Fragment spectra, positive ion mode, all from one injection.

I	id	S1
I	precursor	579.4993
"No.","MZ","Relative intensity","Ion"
"1","95.0855","21.0","C7H11+"
"2","97.1020","33.4","C7H13+"
"3","109.1018","28.1","C8H13+"
"4","111.1163","20.0","C8H15+"
"5","147.1172","33.4","C11H15+"
"6","149.1332","21.4","C11H17+"
"7","161.1315","29.9",""
"8","163.1491","21.6","C12H19+"
"9","165.1271","18.0","C11H17O+"
"10","175.1468","21.4",""
"11","179.1409","22.4",""
"12","189.1625","22.2",""
"13","245.2266","73.0","C18H29+"
"14","263.2376","100.0","C18H31O+"
Result: Tentative composition C36H67O5+. Retention 592 s.
Structure candidates for C36H66O5 [M+H]+, most likely first: 16% CCCCCCC(O)CC=CCCCCCCCC(=O)OC(CC=CCCCCCCCC(=O)O)CCCCCC; 7% CCCCCCC(O)CC=CCCCCCCCC(=O)OC(=O)CCCCCCCC=CCC(O)CCCCCC; 5% CCCCCCC(CC=CCCCCCCCC(=O)O)OC(CC=CCCCCCCCC(=O)O)CCCCCC; 3% 10-[(Z)-10-hydroxyoctadec-12-enoyl]oxyoctadec-12-enoic acid, CCCCCC=CCC(O)CCCCCCCCC(=O)OC(CC=CCCCCC)CCCCCCCCC(=O)O; 69% none of these

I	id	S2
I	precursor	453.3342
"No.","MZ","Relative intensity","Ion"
"1","187.0373","100.0","C9H8NaO3+"
"2","188.0392","12.0",""
"3","205.0482","8.4",""
"4","453.3325","13.9","C28H46NaO3+ precursor"
Result: Tentative composition C28H46NaO3+. Retention 597 s.
Structure candidates for C28H46O3 [M+Na]+, most likely first: 11% Cc1c(O)cc2c(c1C=O)OC(C)(CCCC(C)CCCC(C)CCCC(C)C)CC2; 10% Cc1cc(O)c(C=O)c2c1OC(C)(CCCC(C)CCCC(C)CCCC(C)C)CC2; 6% CC(=O)c1c(O)ccc2c1OC(C)(CCCC(C)CCCC(C)CCCC(C)C)CC2; 4% CC(=O)c1cc2c(cc1O)OC(C)(CCCC(C)CCCC(C)CCCC(C)C)CC2; 69% none of these

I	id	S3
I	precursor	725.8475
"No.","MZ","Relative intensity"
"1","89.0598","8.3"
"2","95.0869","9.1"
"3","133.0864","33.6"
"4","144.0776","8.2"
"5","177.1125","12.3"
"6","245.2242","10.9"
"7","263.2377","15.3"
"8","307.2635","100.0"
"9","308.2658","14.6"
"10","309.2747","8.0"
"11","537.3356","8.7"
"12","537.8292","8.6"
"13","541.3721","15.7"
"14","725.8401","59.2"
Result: Small ions: 133.0864 C6H13O3+, 89.0598 C4H9O2+. Often a marker: 133.0864 (polyethylene glycol unit); isomers are possible. No confident formula. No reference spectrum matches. Retention 597 s.

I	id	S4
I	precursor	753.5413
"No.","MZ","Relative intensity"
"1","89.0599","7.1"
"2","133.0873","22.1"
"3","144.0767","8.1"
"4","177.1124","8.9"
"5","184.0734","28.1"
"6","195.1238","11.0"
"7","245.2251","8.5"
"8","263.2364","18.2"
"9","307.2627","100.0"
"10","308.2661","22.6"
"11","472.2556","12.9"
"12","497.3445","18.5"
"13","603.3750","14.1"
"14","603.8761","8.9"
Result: Small ions: 144.0767 C5H10N3O2+, 89.0599 C4H9O2+. No confident formula. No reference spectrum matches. Retention 600 s.

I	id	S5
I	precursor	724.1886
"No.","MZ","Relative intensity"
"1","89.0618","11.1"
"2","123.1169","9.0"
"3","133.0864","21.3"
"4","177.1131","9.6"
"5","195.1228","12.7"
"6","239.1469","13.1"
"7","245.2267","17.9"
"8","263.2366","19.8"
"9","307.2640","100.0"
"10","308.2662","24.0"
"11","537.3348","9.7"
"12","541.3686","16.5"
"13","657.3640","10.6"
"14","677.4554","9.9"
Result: Small ions: 133.0864 C6H13O3+, 123.1169 C9H15+. Often a marker: 133.0864 (polyethylene glycol unit); isomers are possible. No confident formula. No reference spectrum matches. Retention 601 s.

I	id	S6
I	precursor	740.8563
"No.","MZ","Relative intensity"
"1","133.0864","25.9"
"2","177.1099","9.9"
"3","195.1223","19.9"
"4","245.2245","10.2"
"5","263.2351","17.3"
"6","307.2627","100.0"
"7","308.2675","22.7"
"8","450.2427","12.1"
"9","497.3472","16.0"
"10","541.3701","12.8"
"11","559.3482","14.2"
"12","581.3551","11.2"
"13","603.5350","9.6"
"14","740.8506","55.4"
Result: Small ions: 133.0864 C6H13O3+. Often a marker: 133.0864 (polyethylene glycol unit); isomers are possible. No confident formula. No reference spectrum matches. Retention 603 s.

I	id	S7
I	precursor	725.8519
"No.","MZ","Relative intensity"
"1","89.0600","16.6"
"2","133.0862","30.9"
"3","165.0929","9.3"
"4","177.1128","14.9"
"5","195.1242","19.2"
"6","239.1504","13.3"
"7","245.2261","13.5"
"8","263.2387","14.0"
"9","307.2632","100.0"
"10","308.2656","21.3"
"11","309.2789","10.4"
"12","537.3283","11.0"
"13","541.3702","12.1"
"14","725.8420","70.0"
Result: Small ions: 133.0862 C6H13O3+, 89.0600 C4H9O2+. Often a marker: 133.0862 (polyethylene glycol unit), 89.0600 (polyethylene glycol unit); isomers are possible. No confident formula. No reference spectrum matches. Retention 605 s.

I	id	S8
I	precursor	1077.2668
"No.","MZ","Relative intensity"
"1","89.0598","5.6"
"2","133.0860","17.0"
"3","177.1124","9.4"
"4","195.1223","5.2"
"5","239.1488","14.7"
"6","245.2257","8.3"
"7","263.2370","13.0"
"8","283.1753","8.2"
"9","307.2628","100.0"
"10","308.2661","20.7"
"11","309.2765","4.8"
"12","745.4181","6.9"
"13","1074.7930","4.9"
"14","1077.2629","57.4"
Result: Small ions: 133.0860 C6H13O3+, 89.0598 C4H9O2+. Often a marker: 133.0860 (polyethylene glycol unit); isomers are possible. No confident formula. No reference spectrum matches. Retention 607 s.

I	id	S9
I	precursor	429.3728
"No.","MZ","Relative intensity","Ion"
"1","135.0807","3.0",""
"2","137.0969","5.3","C9H13O+"
"3","149.0957","8.9","C10H13O+"
"4","163.1117","11.7","C11H15O+"
"5","164.0831","10.0","C10H12O2+•"
"6","165.0914","100.0","C10H13O2+"
"7","166.0944","11.5",""
"8","167.0705","3.7",""
"9","175.1121","3.9",""
"10","177.0910","15.8","C11H13O2+"
"11","191.1069","15.0","C12H15O2+"
"12","205.1222","15.7","C13H17O2+"
"13","219.1385","8.8","C14H19O2+"
"14","429.3735","10.5","C29H49O2+ precursor"
Result: Tentative composition C29H49O2+. Retention 608 s.
Structure candidates, most likely first: 30% Cc1c(C)c2c(c(C)c1O)C=CC(C)(CCCC(C)CCCC(C)CCCC(C)C)O2 as [M+H]+; 7% Tocopherylquinone, CC1=C(C)C(=O)C(CCC(C)(O)CCCC(C)CCCC(C)CCCC(C)C)=C(C)C1=O as [M+H-H2O]+; 63% none of these

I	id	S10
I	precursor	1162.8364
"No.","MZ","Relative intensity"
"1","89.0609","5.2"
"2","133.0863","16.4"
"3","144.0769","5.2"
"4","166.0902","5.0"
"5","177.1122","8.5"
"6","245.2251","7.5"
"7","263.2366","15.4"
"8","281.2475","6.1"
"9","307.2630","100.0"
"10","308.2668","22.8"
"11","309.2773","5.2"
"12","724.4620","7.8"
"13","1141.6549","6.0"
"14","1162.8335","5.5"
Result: Small ions: 144.0769 C5H10N3O2+, 133.0863 C6H13O3+. Often a marker: 133.0863 (polyethylene glycol unit); isomers are possible. No confident formula. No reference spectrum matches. Retention 609 s.

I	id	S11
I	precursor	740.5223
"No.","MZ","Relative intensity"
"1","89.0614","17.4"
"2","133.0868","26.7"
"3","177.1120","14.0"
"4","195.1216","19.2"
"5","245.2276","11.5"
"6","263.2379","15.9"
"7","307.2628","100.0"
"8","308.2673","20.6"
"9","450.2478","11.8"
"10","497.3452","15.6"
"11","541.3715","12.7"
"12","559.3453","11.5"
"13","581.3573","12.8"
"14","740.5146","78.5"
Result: No confident formula. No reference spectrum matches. Retention 611 s.

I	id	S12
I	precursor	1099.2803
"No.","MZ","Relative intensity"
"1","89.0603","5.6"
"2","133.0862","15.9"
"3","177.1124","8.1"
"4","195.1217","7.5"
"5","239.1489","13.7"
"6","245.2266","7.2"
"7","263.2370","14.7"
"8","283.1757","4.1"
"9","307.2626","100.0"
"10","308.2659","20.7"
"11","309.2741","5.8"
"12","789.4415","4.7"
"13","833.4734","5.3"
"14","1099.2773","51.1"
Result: Small ions: 133.0862 C6H13O3+, 89.0603 C4H9O2+. Often a marker: 133.0862 (polyethylene glycol unit); isomers are possible. No confident formula. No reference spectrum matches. Retention 618 s.

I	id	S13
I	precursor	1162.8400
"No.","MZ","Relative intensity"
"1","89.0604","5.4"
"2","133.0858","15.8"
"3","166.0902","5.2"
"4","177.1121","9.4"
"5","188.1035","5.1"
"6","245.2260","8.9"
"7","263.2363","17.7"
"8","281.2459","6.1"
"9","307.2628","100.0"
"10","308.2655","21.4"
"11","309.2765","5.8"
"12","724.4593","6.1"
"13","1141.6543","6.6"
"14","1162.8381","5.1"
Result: Small ions: 133.0858 C6H13O3+, 89.0604 C4H9O2+. Often a marker: 133.0858 (polyethylene glycol unit); isomers are possible. No confident formula. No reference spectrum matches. Retention 619 s.

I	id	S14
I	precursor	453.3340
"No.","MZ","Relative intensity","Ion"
"1","165.0907","2.5",""
"2","187.0366","100.0","C9H8NaO3+"
"3","187.0763","3.8",""
"4","188.0402","13.8",""
"5","189.0391","2.2",""
"6","205.0462","5.9",""
"7","453.3341","74.3","C28H46NaO3+ precursor"
Result: Tentative composition C28H46NaO3+. Retention 620 s.
Structure candidates for C28H46O3 [M+Na]+, most likely first: 11% Cc1c(O)cc2c(c1C=O)OC(C)(CCCC(C)CCCC(C)CCCC(C)C)CC2; 10% Cc1cc(O)c(C=O)c2c1OC(C)(CCCC(C)CCCC(C)CCCC(C)C)CC2; 6% CC(=O)c1c(O)ccc2c1OC(C)(CCCC(C)CCCC(C)CCCC(C)C)CC2; 4% CC(=O)c1cc2c(cc1O)OC(C)(CCCC(C)CCCC(C)CCCC(C)C)CC2; 69% none of these

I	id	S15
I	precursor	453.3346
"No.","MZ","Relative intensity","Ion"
"1","165.0930","2.9",""
"2","187.0372","100.0","C9H8NaO3+"
"3","188.0423","22.4",""
"4","189.0920","3.2",""
"5","205.0483","4.6",""
"6","453.3345","81.9","C28H46NaO3+ precursor"
Result: Tentative composition C28H46NaO3+. Retention 621 s.
Structure candidates for C28H46O3 [M+Na]+, most likely first: 11% Cc1c(O)cc2c(c1C=O)OC(C)(CCCC(C)CCCC(C)CCCC(C)C)CC2; 10% Cc1cc(O)c(C=O)c2c1OC(C)(CCCC(C)CCCC(C)CCCC(C)C)CC2; 6% CC(=O)c1c(O)ccc2c1OC(C)(CCCC(C)CCCC(C)CCCC(C)C)CC2; 4% CC(=O)c1cc2c(cc1O)OC(C)(CCCC(C)CCCC(C)CCCC(C)C)CC2; 69% none of these

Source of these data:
Source given for the study: food metagenome
Acquired on: maXis
Study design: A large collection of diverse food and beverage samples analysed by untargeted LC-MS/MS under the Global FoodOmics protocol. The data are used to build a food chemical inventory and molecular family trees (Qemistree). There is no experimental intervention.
Material: Yerba Mate Traditional
Method: dilution 1x
Study: GFOP - subsets - Qemistree
